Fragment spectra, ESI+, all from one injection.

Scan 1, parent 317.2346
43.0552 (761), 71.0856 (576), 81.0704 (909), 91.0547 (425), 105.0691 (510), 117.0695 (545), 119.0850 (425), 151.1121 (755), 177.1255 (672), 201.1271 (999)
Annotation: By mass alone: 117.0695 C9H9+, 71.0856 C5H11+.

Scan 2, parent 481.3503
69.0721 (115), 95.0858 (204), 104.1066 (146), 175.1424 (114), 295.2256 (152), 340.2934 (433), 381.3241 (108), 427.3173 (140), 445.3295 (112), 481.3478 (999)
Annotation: Mass differences fit 2 H2O to 445.3295, 3 H2O to 427.3173. By mass alone: 104.1066 C5H14NO+, 95.0858 C7H11+.

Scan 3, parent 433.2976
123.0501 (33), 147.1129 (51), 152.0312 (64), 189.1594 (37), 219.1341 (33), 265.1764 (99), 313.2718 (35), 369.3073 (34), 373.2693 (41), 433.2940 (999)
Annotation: By mass alone: 147.1129 C6H15N2O2+.

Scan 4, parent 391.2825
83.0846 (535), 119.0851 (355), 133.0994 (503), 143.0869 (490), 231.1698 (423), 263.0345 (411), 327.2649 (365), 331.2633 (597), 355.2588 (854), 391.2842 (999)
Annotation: Mass differences fit CH2O2 + H2O to 327.2649. By mass alone: 119.0851 C9H11+.

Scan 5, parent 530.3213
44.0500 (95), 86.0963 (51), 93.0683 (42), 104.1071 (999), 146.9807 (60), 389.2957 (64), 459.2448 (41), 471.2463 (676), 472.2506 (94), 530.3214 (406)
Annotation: A weak lead: LPC 17:1, C25H50NO7P, [M+Na]+. (p = 0.64).
Assigned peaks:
- 44.0500: C2H6N+
- 86.0963: C5H12N+
- 104.1071: C5H14NO+
- 146.9807: C2H5NaO4P+
- 471.2463: C22H41NaO7P+ (loss of C3H9N)
- 530.3214: C25H50NNaO7P+ precursor

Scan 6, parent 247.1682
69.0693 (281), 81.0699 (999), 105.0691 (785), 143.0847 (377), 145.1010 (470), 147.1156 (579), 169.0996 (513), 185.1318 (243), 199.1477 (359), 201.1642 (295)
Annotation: By mass alone: 145.1010 C11H13+, 81.0699 C6H9+.

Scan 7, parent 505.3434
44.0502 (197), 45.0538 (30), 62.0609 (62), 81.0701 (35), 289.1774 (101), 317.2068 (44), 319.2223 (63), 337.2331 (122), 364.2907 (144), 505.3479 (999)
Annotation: By mass alone: 81.0701 C6H9+.

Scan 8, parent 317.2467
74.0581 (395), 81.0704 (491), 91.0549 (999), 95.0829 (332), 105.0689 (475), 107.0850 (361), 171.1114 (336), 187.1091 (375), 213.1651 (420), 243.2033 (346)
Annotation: By mass alone: 107.0850 C8H11+.

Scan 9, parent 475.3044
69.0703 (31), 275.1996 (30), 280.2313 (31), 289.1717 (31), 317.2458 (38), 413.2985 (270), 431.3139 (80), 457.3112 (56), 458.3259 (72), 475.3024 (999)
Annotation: Mass differences fit CO2 to 431.3139.

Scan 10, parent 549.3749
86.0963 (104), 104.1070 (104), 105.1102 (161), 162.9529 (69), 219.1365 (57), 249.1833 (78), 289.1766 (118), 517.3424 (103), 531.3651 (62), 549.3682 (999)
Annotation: By mass alone: 104.1070 C5H14NO+, 86.0963 C5H12N+.

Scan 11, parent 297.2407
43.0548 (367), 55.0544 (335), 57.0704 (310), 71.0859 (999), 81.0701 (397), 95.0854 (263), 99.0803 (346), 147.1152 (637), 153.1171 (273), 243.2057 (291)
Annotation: By mass alone: 99.0803 C6H11O+, 95.0854 C7H11+, 81.0701 C6H9+, 71.0859 C5H11+, 55.0544 C4H7+.

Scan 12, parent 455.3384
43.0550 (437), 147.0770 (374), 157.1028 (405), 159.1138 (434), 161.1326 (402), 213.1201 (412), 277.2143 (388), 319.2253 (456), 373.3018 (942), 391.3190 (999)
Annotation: By mass alone: 161.1326 C12H17+.

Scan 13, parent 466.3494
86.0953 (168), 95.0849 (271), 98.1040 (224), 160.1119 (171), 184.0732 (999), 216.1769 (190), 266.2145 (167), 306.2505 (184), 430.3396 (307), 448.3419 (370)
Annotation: By mass alone: 160.1119 C11H14N+.

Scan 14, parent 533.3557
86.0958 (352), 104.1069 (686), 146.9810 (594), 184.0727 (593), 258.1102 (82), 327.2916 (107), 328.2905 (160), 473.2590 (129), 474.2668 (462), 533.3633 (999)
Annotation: By mass alone: 104.1069 C5H14NO+.

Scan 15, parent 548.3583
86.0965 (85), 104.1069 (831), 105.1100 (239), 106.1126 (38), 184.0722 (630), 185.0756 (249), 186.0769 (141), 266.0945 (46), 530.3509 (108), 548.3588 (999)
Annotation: By mass alone: 104.1069 C5H14NO+, 86.0965 C5H12N+.

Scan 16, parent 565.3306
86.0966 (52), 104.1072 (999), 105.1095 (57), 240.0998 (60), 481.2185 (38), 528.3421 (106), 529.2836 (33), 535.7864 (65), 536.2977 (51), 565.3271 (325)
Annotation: By mass alone: 104.1072 C5H14NO+, 86.0966 C5H12N+.

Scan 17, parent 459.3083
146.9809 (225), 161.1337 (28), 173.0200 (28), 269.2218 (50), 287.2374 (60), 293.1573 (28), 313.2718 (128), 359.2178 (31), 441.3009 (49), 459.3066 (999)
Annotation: No confident match or formula.

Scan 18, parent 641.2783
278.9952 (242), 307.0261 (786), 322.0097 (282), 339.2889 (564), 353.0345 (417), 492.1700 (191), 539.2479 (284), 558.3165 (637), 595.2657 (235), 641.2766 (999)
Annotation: No confident match or formula.

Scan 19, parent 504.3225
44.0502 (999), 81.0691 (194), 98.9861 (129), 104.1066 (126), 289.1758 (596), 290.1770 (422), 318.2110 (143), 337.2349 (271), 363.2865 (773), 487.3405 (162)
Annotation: By mass alone: 104.1066 C5H14NO+.

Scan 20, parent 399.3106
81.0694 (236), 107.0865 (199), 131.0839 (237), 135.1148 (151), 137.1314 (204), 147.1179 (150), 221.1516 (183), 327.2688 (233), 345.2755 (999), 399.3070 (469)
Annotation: The ion is C23H43O5+.

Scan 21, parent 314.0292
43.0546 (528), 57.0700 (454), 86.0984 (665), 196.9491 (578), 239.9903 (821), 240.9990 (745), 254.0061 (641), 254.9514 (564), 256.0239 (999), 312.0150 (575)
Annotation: By mass alone: 57.0700 C4H9+, 43.0546 C3H7+.

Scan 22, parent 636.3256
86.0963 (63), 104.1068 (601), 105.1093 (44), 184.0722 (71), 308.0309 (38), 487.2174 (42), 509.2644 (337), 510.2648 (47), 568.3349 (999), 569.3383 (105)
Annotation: By mass alone: 104.1068 C5H14NO+, 86.0963 C5H12N+.

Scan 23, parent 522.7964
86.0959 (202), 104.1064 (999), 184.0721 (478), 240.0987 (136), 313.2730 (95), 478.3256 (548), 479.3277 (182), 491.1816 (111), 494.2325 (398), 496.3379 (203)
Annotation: By mass alone: 104.1064 C5H14NO+, 86.0959 C5H12N+.

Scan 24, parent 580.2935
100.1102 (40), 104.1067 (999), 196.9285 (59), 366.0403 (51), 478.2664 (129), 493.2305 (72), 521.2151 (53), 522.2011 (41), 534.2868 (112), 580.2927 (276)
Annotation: Mass differences fit CH2O2 to 534.2868. By mass alone: 104.1067 C5H14NO+.

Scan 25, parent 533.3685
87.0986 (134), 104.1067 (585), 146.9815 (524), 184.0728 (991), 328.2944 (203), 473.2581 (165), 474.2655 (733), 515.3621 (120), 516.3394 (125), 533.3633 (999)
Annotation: By mass alone: 104.1067 C5H14NO+.

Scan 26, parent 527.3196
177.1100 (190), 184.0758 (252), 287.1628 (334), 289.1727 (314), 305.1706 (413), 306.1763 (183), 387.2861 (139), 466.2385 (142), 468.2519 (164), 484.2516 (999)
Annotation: Unknown.

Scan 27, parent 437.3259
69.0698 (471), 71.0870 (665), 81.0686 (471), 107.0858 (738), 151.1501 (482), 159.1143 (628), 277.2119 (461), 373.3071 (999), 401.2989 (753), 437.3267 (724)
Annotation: Ion formula probably C26H45O5+.

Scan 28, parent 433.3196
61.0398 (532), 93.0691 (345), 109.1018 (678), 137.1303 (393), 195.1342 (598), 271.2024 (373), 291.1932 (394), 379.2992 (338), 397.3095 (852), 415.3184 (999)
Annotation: Unknown.

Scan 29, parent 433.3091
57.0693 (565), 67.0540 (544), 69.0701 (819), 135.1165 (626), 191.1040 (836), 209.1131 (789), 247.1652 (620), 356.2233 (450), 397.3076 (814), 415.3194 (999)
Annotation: By mass alone: 135.1165 C10H15+, 69.0701 C5H9+, 67.0540 C5H7+.

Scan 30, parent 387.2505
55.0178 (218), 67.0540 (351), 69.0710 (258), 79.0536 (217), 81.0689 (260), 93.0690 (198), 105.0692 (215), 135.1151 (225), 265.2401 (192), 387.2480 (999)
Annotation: Likely formula C22H36O4 ([M+Na]+, ion C22H36NaO4+). (p = 0.80).
Possible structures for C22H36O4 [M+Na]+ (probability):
- Ciprostene (calcium salt), CCCCCC(O)C=CC1C(O)CC2(C)CC(=CCCCC(=O)O)CC12 0.21
- something else 0.79
Assigned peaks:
- 55.0178: C3H3O+
- 67.0540: C5H7+
- 79.0536: C6H7+
- 81.0689: C6H9+
- 93.0690: C7H9+
- 105.0692: C8H9+
- 387.2480: C22H36NaO4+ precursor

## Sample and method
Organism: Homo sapiens
MS platform: 6545 Q-TOF LC/MS
Project: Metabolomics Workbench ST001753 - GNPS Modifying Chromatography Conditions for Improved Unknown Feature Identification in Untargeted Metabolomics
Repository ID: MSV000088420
